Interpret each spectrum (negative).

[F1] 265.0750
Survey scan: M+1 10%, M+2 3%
59.014 100 C2H3O2-
91.208 21
243.232 26
Ion formula probably C10H17O6S-. A better scan would help confirm this. Confidence 0.80. tR 8.3 min. Energy setting: 77.

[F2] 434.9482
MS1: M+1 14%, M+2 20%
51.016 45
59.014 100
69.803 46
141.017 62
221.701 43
Reads as salt cluster ion (C8H15O12PNaK2-). A better scan would help confirm this. Confidence 0.84. tR 8.3 min. Energy setting: 77.

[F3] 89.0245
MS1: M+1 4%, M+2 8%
42.271 6
43.019 45 C2H3O- (CH2O2 lost)
43.711 5
47.303 6
73.560 5
86.958 5
89.025 100 C3H5O3- (precursor)
Ion formula C3H5O3-; adduct and structure open. A better scan would help confirm this. Confidence 0.98. tR 8.3 min. Energy setting: 77.

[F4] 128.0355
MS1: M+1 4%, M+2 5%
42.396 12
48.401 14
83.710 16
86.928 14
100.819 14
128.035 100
Ion formula C5H6NO3-; adduct and structure open. A better scan would help confirm this. tR 8.3 min. Energy setting: 77.

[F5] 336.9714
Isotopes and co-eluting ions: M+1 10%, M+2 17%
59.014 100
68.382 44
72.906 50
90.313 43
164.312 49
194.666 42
Reads as salt cluster ion (C8H12O8NaK2-). A better scan would help confirm this. Confidence 0.77. tR 8.3 min. Energy setting: 77.

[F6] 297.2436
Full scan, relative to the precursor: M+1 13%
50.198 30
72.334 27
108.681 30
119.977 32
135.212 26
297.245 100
Ion formula C18H33O3-; adduct and structure open. A better scan would help confirm this. Some main peaks are unassigned, so the spectrum may be mixed. tR 8.3 min. Energy setting: 77.

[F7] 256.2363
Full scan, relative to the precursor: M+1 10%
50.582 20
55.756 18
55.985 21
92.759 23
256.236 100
Ion formula probably C16H31O2-. What was isolated is the M+1 isotope of that ion. tR 8.3 min. Energy setting: 77.

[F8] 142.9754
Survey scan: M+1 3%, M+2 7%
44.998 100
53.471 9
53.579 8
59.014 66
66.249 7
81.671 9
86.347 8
Reads as salt cluster ion (C3H4O4K-). Confidence 0.97. tR 8.3 min. Energy setting: 77.

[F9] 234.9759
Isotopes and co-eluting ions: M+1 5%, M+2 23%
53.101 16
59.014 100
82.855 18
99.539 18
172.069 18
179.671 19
Likely inorganic or metal-containing ion. A better scan would help confirm this. Confidence 0.78. tR 8.3 min. Energy setting: 77.

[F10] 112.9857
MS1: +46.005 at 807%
42.314 14
50.658 16
68.698 16
68.996 100 CF3- (CO2 lost)
Likely Trifluoroacetic acid, O=C(O)C(F)(F)F (C2HF3O2, [M-H]-). Class: Carboxylic acids and derivatives. A better scan would help confirm this. Confidence 0.77. tR 8.3 min. Energy setting: 77.
Chance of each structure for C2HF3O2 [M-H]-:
- Trifluoroacetic acid, O=C(O)C(F)(F)F 77%
- not listed 23%

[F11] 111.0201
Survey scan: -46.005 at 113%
40.189 14
41.999 100 CNO- (C3H3NO lost)
48.238 13
53.472 13
81.851 14
90.003 15
93.829 14
111.021 53 C4H3N2O2- (precursor)
Ion formula C4H3N2O2-; adduct and structure open. Confidence 1.00. tR 8.3 min. Energy setting: 77.

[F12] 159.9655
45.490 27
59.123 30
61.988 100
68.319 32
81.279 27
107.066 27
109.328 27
Reads as salt cluster ion (C2H3NO5K-). A better scan would help confirm this. Confidence 0.95. tR 8.3 min. Energy setting: 77.

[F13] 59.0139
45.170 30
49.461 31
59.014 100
Ion formula C2H3O2-; adduct and structure open. A better scan would help confirm this. tR 8.3 min. Energy setting: 77.

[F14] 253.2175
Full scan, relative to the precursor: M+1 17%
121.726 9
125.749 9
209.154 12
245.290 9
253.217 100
Ion formula C16H29O2-; adduct and structure open. A better scan would help confirm this. tR 8.3 min. Energy setting: 77.

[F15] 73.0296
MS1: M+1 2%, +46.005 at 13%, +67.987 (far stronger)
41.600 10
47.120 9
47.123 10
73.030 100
Ion formula probably C3H5O2-. A better scan would help confirm this. tR 8.3 min. Energy setting: 77.

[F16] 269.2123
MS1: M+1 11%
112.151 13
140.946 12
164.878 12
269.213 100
Ion formula probably C16H29O3-. A better scan would help confirm this. tR 8.3 min. Energy setting: 77.

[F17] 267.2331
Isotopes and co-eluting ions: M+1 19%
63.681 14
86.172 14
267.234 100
Ion formula probably C17H31O2-. A better scan would help confirm this. tR 8.4 min. Energy setting: 77.

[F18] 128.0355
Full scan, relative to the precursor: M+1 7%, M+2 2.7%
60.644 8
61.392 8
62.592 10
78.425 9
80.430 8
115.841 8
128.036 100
Ion formula C5H6NO3-; adduct and structure open. A better scan would help confirm this. tR 8.4 min. Energy setting: 77.

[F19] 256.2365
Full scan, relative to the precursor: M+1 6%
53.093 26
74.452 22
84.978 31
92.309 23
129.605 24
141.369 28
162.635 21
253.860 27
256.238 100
Ion formula probably C16H31O2-. What was isolated is the M+1 isotope of that ion. tR 8.4 min. Energy setting: 77.

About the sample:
Source: Escherichia coli
Acquired on: Thermo Orbitrap Exploris 240
Preparation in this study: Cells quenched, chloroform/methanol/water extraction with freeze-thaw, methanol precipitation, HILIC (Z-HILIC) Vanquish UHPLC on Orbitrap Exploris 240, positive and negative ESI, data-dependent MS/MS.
Time: 2 h
Treatment: untreated growth control
Strain: clinical isolate
Material: bacterial cell pellet
This injection: timepoint: 2h
Project: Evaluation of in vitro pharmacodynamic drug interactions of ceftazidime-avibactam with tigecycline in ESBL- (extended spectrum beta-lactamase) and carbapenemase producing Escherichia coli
